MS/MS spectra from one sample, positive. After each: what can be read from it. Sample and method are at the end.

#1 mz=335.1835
89.060 102
107.086 53 C8H11+
121.101 110 C9H13+
123.081 78 C8H11O+
137.060 52 C8H9O2+ loss of C9H19NaO3
137.096 53 C9H13O+ loss of C8H15NaO4
145.101 63 C11H13+ loss of C6H15NaO5
151.076 57 C9H11O2+ loss of C8H17NaO3
151.097 137 C6H15O4+ loss of C11H13NaO
163.074 59
173.096 84 C12H13O+ loss of C5H15NaO4
173.133 87 C13H17+ loss of C4H11NaO5
177.090 53 C9H14NaO2+ loss of C8H14O3
179.105 169 C9H16NaO2+ loss of C8H12O3
181.086 61 C10H13O3+ loss of C7H15NaO2
195.101 47 C11H15O3+ loss of C6H13NaO2
201.128 60 C14H17O+ loss of C3H11NaO4
215.143 74 C15H19O+ loss of C2H9NaO4
216.110 49
219.102 61
223.095 216 C10H16NaO4+ loss of C7H12O
243.138 66 C16H19O2+ loss of CH9NaO3
257.153 79 C17H21O2+ loss of H7NaO3
271.206 100
275.164 309 C17H23O3+ loss of H5NaO2
289.216 63
317.174 107
335.183 999 precursor
Assignment: C17H28NaO5+; most likely C17H28O5 as [M+Na]+. No structure assigned. Eluted at 530 s.

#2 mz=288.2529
88.076 28 C4H10NO+
102.055 150 C4H8NO2+ loss of C12H26O
106.086 46 C4H12NO2+ loss of C12H22O
116.071 553 C5H10NO2+ loss of C11H24O
270.279 86
288.253 999 precursor
Assignment: [M+H]+ of C16H33NO3; a weak lead is 2-(dodecylamino)-3-hydroxybutanoic acid, CCCCCCCCCCCCNC(C(=O)O)C(C)O or something close to it. Eluted at 544 s.
Ranked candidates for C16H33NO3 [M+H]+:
2-(dodecylamino)-3-hydroxybutanoic acid, CCCCCCCCCCCCNC(C(=O)O)C(C)O, p=57%
something else, p=43%

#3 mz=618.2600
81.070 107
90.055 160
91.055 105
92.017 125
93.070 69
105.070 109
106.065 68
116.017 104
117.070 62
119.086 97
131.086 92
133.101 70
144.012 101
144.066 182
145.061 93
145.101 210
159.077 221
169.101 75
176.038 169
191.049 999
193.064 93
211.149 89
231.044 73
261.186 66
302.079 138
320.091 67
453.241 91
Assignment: Small ions: 169.101 C13H13+, 159.077 C6H11N2O3+, 145.101 C11H13+, 145.061 C5H9N2O3+, 144.066 C6H10NO3+, 133.101 C10H13+, 131.086 C10H11+, 119.086 C9H11+, 117.070 C9H9+, 106.065 C7H8N+, 105.070 C8H9+, 93.070 C7H9+, 91.055 C7H7+, 90.055 C3H8NO2+, 81.070 C6H9+. Eluted at 531 s.

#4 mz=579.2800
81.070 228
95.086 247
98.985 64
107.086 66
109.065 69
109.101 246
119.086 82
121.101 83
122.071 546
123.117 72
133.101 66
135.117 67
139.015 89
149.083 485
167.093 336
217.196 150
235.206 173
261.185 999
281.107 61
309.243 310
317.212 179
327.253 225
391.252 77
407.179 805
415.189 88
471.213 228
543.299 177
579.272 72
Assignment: Small ions: 167.093 C7H11N4O+, 149.083 C7H9N4+, 135.117 C10H15+, 133.101 C10H13+, 123.117 C9H15+, 122.071 C6H8N3+, 121.101 C9H13+, 119.086 C9H11+, 109.101 C8H13+, 109.065 C7H9O+, 107.086 C8H11+, 95.086 C7H11+, 81.070 C6H9+. Eluted at 534 s.

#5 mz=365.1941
81.070 46 C6H9+
90.055 43
93.070 35 C7H9+
95.085 36 C7H11+
99.044 33 C5H7O2+
101.060 37 C5H9O2+
105.070 31 C8H9+
107.086 50 C8H11+
109.101 57 C8H13+
119.086 50 C9H11+
121.101 40 C9H13+
123.080 53 C8H11O+
125.096 34 C8H13O+
129.055 37 C6H9O3+
133.101 39 C10H13+
149.096 20 C10H13O+
159.117 41 C12H15+
163.111 20 C11H15O+
185.097 98 C13H13O+ loss of C5H17NaO5
234.170 88
263.124 49
301.139 33
321.206 60
333.167 81 C17H26NaO5+ loss of CH4O
344.148 48
344.651 50
347.182 104 C18H28NaO5+ loss of H2O
365.193 999 precursor
Assignment: Tentative composition C18H30NaO6+. Eluted at 545 s.

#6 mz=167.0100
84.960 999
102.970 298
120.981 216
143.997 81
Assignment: Likely calcium adduct ion: CaC3H8N2O2Na+. Eluted at 528 s.

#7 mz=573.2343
89.060 376 C4H9O2+
93.070 44 C7H9+
133.086 245 C6H13O3+
134.089 54
177.112 105 C8H17O4+
184.074 56
230.995 57 C8H7O6S+
327.942 43
341.053 52 C11H17O10S+
347.219 999 C19H32NaO4+
372.232 122
Assignment: A weak lead: SQMG 16:3, C25H42O11S, [M+Na]+. Another ion of the same compound would help confirm this. Eluted at 539 s.

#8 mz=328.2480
81.070 41 C6H9+
95.086 45 C7H11+
99.081 44 C6H11O+
123.080 49 C8H11O+
140.107 270 C8H14NO+ loss of C10H20O3
141.091 47 C8H13O2+ loss of C10H21NO2
158.118 999 C8H16NO2+ loss of C10H18O2
176.128 423 C8H18NO3+ loss of C10H16O
310.237 125 C18H32NO3+ loss of H2O
328.248 336 precursor
Assignment: [M+H]+ of C18H33NO4; probably CC(C)CC1NC(=O)CCCCCCCC(C)OC(=O)CC1O or a near isomer. Eluted at 534 s.
Ranked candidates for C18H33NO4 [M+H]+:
CC(C)CC1NC(=O)CCCCCCCC(C)OC(=O)CC1O, p=32%
something else, p=68%

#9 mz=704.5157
87.044 51 C4H7O2+
89.060 547 C4H9O2+
101.060 210 C5H9O2+
103.075 999 C5H11O2+
115.076 169 C6H11O2+
117.091 484 C6H13O2+
131.070 66 C6H11O3+
133.086 178 C6H13O3+
147.102 158 C7H15O3+
161.117 340 C8H17O3+
175.133 54 C9H19O3+
205.144 63 C10H21O4+
219.159 105 C11H23O4+
447.345 68
Assignment: C34H74NO13+; most likely C34H70O13 as [M+NH4]+. No structure assigned. Eluted at 541 s.

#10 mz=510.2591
86.097 143 C5H12N+
104.107 999 C5H14NO+
146.982 187 C2H5NaO4P+
451.186 653 C21H33NaO7P+ loss of C3H9N
510.258 130 precursor
Assignment: Probably LPC 16:4, C24H42NO7P, as [M+Na]+. Eluted at 525 s.

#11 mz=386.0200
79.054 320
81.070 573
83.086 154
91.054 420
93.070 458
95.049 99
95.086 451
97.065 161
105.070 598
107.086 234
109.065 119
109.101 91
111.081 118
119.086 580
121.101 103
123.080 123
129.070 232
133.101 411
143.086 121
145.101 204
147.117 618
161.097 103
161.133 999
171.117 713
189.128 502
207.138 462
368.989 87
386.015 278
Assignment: Small ions: 171.117 C13H15+, 161.133 C12H17+, 147.117 C11H15+, 145.101 C11H13+, 143.086 C11H11+, 133.101 C10H13+, 129.070 C10H9+, 123.080 C8H11O+, 121.101 C9H13+, 119.086 C9H11+, 111.081 C7H11O+, 109.101 C8H13+, 109.065 C7H9O+, 107.086 C8H11+, 105.070 C8H9+, 97.065 C6H9O+, 95.086 C7H11+, 95.049 C6H7O+, 93.070 C7H9+, 91.054 C7H7+, 83.086 C6H11+, 81.070 C6H9+, 79.054 C6H7+. Eluted at 545 s.

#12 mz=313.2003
81.070 157 C6H9+
83.086 99 C6H11+
99.044 228 C5H7O2+
105.070 96 C8H9+
107.086 127 C8H11+
111.044 177 C6H7O2+
123.080 178 C8H11O+ loss of C9H18O4
131.086 105 C10H11+ loss of C7H18O5
137.060 999 C8H9O2+ loss of C9H20O3
137.096 92 C9H13O+ loss of C8H16O4
147.117 114 C11H15+ loss of C6H14O5
149.024 708 C8H5O3+ loss of C9H24O2
159.080 90 C11H11O+ loss of C6H18O4
161.096 94 C11H13O+ loss of C6H16O4
171.117 103 C13H15+ loss of C4H14O5
175.112 106
177.055 301
203.180 135 C15H23+ loss of C2H6O5
222.121 183
231.175 137 C16H23O+ loss of CH6O4
249.185 180 C16H25O2+ loss of CH2O2 + H2O
257.004 274
263.127 103
264.132 289
271.169 137
277.180 683 C17H25O3+ loss of 2 H2O
295.191 383 C17H27O4+ loss of H2O
313.202 957 precursor
Assignment: C17H29O5+; most likely C17H28O5 as [M+H]+. No structure assigned. Eluted at 534 s.
Ranked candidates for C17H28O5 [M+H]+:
11-(2-hydroxy-3,4-dimethyl-5-oxofuran-2-yl)undecanoic acid, CC1=C(C)C(O)(CCCCCCCCCCC(=O)O)OC1=O, p=10%
something else, p=90%

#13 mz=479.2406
79.055 174 C6H7+
81.070 345 C6H9+
91.054 76 C7H7+
93.070 469 C7H9+
95.086 210 C7H11+
97.065 61 C6H9O+
98.984 76 H4O4P+
105.070 131 C8H9+
107.086 260 C8H11+
109.101 146 C8H13+
111.081 75 C7H11O+
119.086 144 C9H11+
121.101 247 C9H13+
123.117 65 C9H15+
131.086 60 C10H11+
133.102 163 C10H13+
135.117 331 C10H15+
137.096 56 C9H13O+
145.101 76 C11H13+
149.096 59 C10H13O+
155.011 77 C3H8O5P+
159.117 62 C12H15+
173.133 71 C13H17+
211.095 61
215.180 218 C16H23+
219.100 282
233.190 121 C16H25O+
307.227 999 C19H31O3+ loss of C3H9O6P
Assignment: Probably LPG 16:3, C22H39O9P, as [M+H]+. Eluted at 548 s.

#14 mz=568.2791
79.054 125 C6H7+
81.070 235 C6H9+
85.065 120 C5H9O+
91.054 79 C7H7+
93.070 241 C7H9+
95.086 158 C7H11+
99.081 78 C6H11O+
105.070 72 C8H9+
107.086 180 C8H11+
109.101 102 C8H13+
119.086 97 C9H11+
121.101 287 C9H13+
123.117 116 C9H15+
131.086 170 C10H11+
133.101 179 C10H13+
135.117 529 C10H15+
145.101 167 C11H13+
147.117 173 C11H15+
149.097 69 C10H13O+
149.133 384 C11H17+
159.117 209 C12H15+
173.133 187 C13H17+
187.148 67 C14H19+
205.195 149 C15H25+
215.180 944 C16H23+
233.190 999 C16H25O+
307.227 100 C19H31O3+
325.238 182 C19H33O4+
Assignment: A weak lead: SQMG 16:3, C25H42O11S, [M+NH4]+. Eluted at 548 s.

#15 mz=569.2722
81.070 138 C6H9+
83.086 47 C6H11+
93.070 63 C7H9+
95.086 156 C7H11+
107.085 45 C8H11+
109.101 106 C8H13+
121.101 44 C9H13+
133.102 53 C10H13+
135.117 48 C10H15+
309.242 999 C19H33O3+
Assignment: Probably LPI 16:2, C25H45O12P, as [M+H]+. Eluted at 545 s.

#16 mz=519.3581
214.159 179 C15H20N+
229.183 115 C16H23N+•
256.206 73 C18H26N+
475.369 999 C32H47N2O+ loss of CO2
519.359 510 precursor
Assignment: C33H47N2O3+; most likely C33H46N2O3 as [M+H]+. No structure assigned. Eluted at 525 s.

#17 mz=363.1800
83.086 65 C6H11+
107.086 77 C8H11+
125.096 77 C8H13O+
135.044 130 C8H7O2+
149.024 61 C8H5O3+
149.096 43 C10H13O+
151.076 108 C9H11O2+
159.117 62 C12H15+
161.097 68 C11H13O+
175.112 85 C12H15O+ loss of C8H12O5
177.055 153 C10H9O3+ loss of C10H18O3
177.128 124 C12H17O+ loss of C8H10O5
185.096 45 C13H13O+ loss of C7H14O5
201.128 137 C14H17O+ loss of C6H10O5
203.107 248 C13H15O2+ loss of C7H12O4
219.102 43 C13H15O3+ loss of C7H12O3
219.138 455 C14H19O2+ loss of C6H8O4
225.128 53 C16H17O+ loss of C4H10O5
243.138 112 C16H19O2+ loss of C4H8O4
245.118 51 C15H17O3+ loss of C5H10O3
261.149 999 C16H21O3+ loss of C4H6O3
275.162 42
285.148 50 C18H21O3+ loss of C2H6O3
303.159 846 C18H23O4+ loss of C2H4O2
363.178 283 precursor
Assignment: C20H27O6+; most likely C20H26O6 as [M+H]+. No structure assigned. Eluted at 536 s.

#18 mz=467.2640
79.054 471 C6H7+
81.034 158 C5H5O+
81.070 310 C6H9+
85.028 618 C4H5O2+
91.039 400 C3H7O3+
91.054 999 C7H7+
93.070 462 C7H9+
95.085 225 C7H11+
97.028 598 C5H5O2+
99.044 118 C5H7O2+
101.023 130 C4H5O3+
103.039 104 C4H7O3+
105.070 609 C8H9+
107.085 243 C8H11+
109.028 123 C6H5O2+
117.070 147 C9H9+
119.085 259 C9H11+
121.101 272 C9H13+
127.039 250 C6H7O3+
129.070 109 C10H9+
131.085 278 C10H11+
133.101 466 C10H13+
135.117 130 C10H15+
145.101 182 C11H13+
147.117 186 C11H15+
171.117 160 C13H15+
213.163 99 C16H21+
305.210 265
Assignment: Probably MGMG 16:4, C25H40O9, as [M+H-H2O]+. Eluted at 549 s.

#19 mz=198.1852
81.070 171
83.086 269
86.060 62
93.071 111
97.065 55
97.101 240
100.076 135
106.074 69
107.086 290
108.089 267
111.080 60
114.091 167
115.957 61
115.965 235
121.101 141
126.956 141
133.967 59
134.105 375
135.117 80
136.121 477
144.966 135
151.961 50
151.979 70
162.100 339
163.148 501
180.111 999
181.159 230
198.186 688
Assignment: Composition C12H24NO+; not identified further. Eluted at 546 s.

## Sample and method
Sample origin: Pseudo-nitzschia galaxiae
Instrument: Q-Exactive
Sample metadata: extract: unfiltered; material: culture dissolved organic matter
Data set: Pseudonitzschia Metabolomes
